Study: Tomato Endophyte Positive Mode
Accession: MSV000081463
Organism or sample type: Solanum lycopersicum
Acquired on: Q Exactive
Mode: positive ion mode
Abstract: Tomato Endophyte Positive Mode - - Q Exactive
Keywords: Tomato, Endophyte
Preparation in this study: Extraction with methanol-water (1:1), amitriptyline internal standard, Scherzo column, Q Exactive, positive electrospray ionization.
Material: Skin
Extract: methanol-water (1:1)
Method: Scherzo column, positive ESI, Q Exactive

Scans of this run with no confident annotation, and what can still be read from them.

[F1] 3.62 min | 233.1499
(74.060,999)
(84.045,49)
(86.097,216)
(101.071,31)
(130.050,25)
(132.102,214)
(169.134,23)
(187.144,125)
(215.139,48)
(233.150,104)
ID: C10H21N2O4+; most likely C10H20N2O4 as [M+H]+. No structure assigned.
Ranked candidates for C10H20N2O4 [M+H]+: Threonylleucine, CC(C)CC(NC(=O)C(N)C(C)O)C(=O)O 0.30; Thr-Ile, CCC(C)C(NC(=O)C(N)C(C)O)C(=O)O 0.10; none of these 0.60
Peak formulas, by exact mass: m/z 74.060 C3H8NO+; m/z 84.045 C4H6NO+; m/z 86.097 C5H12N+; m/z 132.102 C6H14NO2+; m/z 187.144 C9H19N2O2+; m/z 215.139 C10H19N2O3+; m/z 233.150 precursor

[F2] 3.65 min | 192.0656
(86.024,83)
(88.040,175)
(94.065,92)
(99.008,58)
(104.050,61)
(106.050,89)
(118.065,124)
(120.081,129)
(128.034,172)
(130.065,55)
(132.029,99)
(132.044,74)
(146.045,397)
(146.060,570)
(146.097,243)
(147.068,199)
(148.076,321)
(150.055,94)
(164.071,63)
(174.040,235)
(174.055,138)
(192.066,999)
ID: C10H10NO3+; most likely C10H9NO3 as [M+H]+. No structure assigned.
Ranked candidates for C10H9NO3 [M+H]+: 5-hydroxyindole-3-acetic acid, O=C(O)Cc1c[nH]c2ccc(O)cc12 0.16; 8-oxo-5,8a-dihydro-1H-quinoline-2-carboxylic acid, O=C(O)C1=CC=C2CC=CC(=O)C2N1 0.03; (2-oxo-2,3-dihydro-1H-indol-3-yl)acetic acid, O=C(O)CC1C(O)=Nc2ccccc21 0.03; none of these 0.78
Peak formulas, by exact mass: m/z 86.024 C3H4NO2+; m/z 88.040 C3H6NO2+; m/z 94.065 C6H8N+; m/z 99.008 C4H3O3+; m/z 104.050 C7H6N+; m/z 118.065 C8H8N+; m/z 120.081 C8H10N+; m/z 128.034 C5H6NO3+; m/z 130.065 C9H8N+; m/z 132.044 C8H6NO+; m/z 146.060 C9H8NO+; m/z 147.068 C9H9NO+•; m/z 148.076 C9H10NO+; m/z 150.055 C8H8NO2+; m/z 164.071 C9H10NO2+; m/z 174.055 C10H8NO2+; m/z 192.066 precursor

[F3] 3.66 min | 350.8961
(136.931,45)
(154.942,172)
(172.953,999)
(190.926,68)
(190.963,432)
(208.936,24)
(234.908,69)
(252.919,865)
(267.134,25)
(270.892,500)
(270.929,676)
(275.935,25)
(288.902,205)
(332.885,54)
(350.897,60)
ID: Reads as inorganic or metal-containing ion.
